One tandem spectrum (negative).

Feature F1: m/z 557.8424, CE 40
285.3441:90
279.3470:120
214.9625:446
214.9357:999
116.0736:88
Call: Reads as inorganic or metal-containing ion. Elutes at 24.7 min.

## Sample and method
MS platform: Thermo Q Exactive Orbitrap
Study design: Cell culture medium (DMEM with 10% fetal bovine serum) was treated with or without hydrogen peroxide to find catabolic products of tryptophan. The metabolomes of treated and untreated medium were compared by untargeted LC-MS.
Run type: medium control
Treatment: untreated
Material: DMEM with 10% fetal bovine serum
Sample metadata: group: NT; chromatography: HILIC; SeQuant ZIC-pHILIC 5um polymer, 150x2.1mm
Dataset: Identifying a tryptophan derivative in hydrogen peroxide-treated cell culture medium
